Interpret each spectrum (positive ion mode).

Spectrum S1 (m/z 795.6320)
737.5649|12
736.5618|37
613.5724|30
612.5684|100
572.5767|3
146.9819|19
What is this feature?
Ion C44H89N2NaO6P+, likely [M+Na]+ of C44H89N2O6P; structure open. Class: Sphingolipids. Estimated probability 0.78. RT = 1356 s.
Peak assignments: 146.9819 C2H5NaO4P+ | 736.5618 C41H80NNaO6P+ (loss of C3H9N)

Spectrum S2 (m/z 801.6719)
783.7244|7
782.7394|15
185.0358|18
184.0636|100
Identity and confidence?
A weak lead: SM 41:2;O2, C46H91N2O6P, [M+H]+. The selected precursor is its M+2 isotope peak. Estimated probability 0.52. RT = 1363 s

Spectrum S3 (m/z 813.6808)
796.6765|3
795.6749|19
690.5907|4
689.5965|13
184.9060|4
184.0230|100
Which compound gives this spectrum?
Composition C47H94N2O6P+; not identified further. A better scan would help confirm this. RT = 1371 s

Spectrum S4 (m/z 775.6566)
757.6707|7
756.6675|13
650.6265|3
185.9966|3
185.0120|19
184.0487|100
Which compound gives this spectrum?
A weak lead: PE-Cer 42:1;O2, C44H89N2O6P, [M+H]+. The selected precursor is its M+2 isotope peak. Estimated probability 0.57. RT = 1355 s

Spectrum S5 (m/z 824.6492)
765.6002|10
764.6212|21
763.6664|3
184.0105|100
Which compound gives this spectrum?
Ion formula probably C48H91NO7P+. A better scan would help confirm this. Some main peaks are unassigned, so the spectrum may be mixed. RT = 1370 s

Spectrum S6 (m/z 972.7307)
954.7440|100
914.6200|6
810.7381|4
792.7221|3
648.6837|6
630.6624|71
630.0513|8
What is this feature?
Composition C54H102NO13+; not identified further. A better scan would help confirm this. RT = 1374 s

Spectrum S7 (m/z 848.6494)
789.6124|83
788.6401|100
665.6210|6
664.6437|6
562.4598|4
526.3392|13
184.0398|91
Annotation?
Ion formula probably C50H91NO7P+. A better scan would help confirm this. Estimated probability 0.84. RT = 1360 s.
Peak assignments: 184.0398 C11H6NO2+ | 526.3392 C29H51O6P+• | 562.4598 C31H65NO5P+ | 665.6210 C46H81O2+ | 789.6124 C48H86O6P+ (loss of C2H5NO)

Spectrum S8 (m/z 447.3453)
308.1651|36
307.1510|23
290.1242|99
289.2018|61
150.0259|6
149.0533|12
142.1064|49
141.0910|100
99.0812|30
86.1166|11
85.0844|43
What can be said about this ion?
Composition C28H47O4+; not identified further. Some main peaks are unassigned, so the spectrum may be mixed. RT = 1367 s

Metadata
Mass spectrometer: LTQ Velos ETD
Method: LC-MS/MS lipidomics positive mode
Run type: pooled QC
Dataset: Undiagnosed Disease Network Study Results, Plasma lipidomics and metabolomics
